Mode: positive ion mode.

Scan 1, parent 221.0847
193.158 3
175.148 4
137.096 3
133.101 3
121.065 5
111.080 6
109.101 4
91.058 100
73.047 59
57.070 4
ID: Reads as metal adduct ion. A better scan would help confirm this. Confidence 0.95. Retention time: 8.8 min.

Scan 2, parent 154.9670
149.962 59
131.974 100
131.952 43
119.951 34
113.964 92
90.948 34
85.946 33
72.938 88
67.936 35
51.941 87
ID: Reads as inorganic or metal-containing ion. Confidence 0.80. Retention time: 8.8 min.

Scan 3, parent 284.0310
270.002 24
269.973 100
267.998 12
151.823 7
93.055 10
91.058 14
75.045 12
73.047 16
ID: Small ions: 75.045 C3H7O2+. No formula scored well. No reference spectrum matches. Retention time: 8.9 min.

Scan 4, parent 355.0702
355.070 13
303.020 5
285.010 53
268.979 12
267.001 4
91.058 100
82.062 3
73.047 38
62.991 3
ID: Reads as siloxane background ion. Confidence 0.95. Retention time: 8.6 min.

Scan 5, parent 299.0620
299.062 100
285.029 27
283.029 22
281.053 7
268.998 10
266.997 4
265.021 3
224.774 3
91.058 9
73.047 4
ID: Reads as metal adduct ion. Confidence 0.52. Retention time: 8.8 min.

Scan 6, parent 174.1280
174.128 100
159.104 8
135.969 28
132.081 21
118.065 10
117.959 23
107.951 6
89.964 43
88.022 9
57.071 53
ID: [M+H]+ of C12H15N, probably 2,2,4-Trimethyl-1,2-dihydroquinoline, CC1=CC(C)(C)Nc2ccccc21. Retention time: 8.9 min.

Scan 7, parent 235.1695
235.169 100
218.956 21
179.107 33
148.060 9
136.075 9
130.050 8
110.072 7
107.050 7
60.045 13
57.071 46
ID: Mass differences fit C4H8 to 179.107. Small ions: 107.050 C7H7O+. No formula scored well. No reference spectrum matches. Retention time: 8.9 min.

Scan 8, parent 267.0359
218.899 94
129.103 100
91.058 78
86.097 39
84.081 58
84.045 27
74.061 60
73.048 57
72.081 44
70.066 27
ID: No formula scored well. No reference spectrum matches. Retention time: 8.9 min.

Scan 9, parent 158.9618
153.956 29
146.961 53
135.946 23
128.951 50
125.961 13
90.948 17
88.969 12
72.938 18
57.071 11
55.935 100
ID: Reads as inorganic or metal-containing ion. Confidence 0.80. Retention time: 8.9 min.

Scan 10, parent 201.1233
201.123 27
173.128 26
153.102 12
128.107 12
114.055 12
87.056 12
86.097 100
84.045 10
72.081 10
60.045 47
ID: Ion C9H17N2O3+, likely [M+H]+ of C9H16N2O3; structure open. Likely class: Carboxylic acids and derivatives. Confidence 0.87. Retention time: 8.9 min.
Fragment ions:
- 60.045: C2H6NO+
- 72.081: C4H10N+
- 84.045: C4H6NO+
- 86.097: C5H12N+
- 87.056: C3H7N2O+
- 114.055: C5H8NO2+ (C4H9NO lost)
- 128.107: C7H14NO+ (C2H3NO2 lost)
- 153.102: C8H13N2O+ (CH4O2 lost)
- 173.128: C8H17N2O2+ (CO lost)
- 201.123: C9H17N2O3+ precursor
Chance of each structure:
- CC(C)CC1N=C(O)C(CO)N=C1O as [M+H]+ (0.30)
- Cyclo-(Ile-Ser), CCC(C)C1NC(=O)C(CO)NC1=O as [M+H]+ (0.14)
- Serylleucine, CC(C)CC(NC(=O)C(N)CO)C(=O)O as [M+H-H2O]+ (0.05)
- not listed (0.51)

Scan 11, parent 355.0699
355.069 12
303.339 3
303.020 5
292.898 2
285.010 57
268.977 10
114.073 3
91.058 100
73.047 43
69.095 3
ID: Reads as siloxane background ion. Confidence 0.95. Retention time: 9.0 min.

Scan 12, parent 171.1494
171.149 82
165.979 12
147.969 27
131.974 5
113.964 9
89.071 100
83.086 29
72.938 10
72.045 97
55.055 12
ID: Tentatively 3-Cyclohexyl-1,1-dimethylurea, CN(C)C(=O)NC1CCCCC1 (C9H18N2O, [M+H]+). Confidence 0.57. Retention time: 8.6 min.
Fragment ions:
- 55.055: C4H7+
- 72.045: C3H6NO+ (C6H13N lost)
- 83.086: C6H11+ (C3H8N2O lost)
- 89.071: C3H9N2O+ (C6H10 lost)
- 171.149: C9H19N2O+ precursor
Chance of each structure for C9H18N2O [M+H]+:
- 3-Cyclohexyl-1,1-dimethylurea, CN(C)C(=O)NC1CCCCC1 (0.57)
- not listed (0.43)

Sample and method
Species: Bacillus subtilis
Sample: treatment: sulfadimethoxine
Project: ChemProp2-Xenobiotic Metabolism
Repository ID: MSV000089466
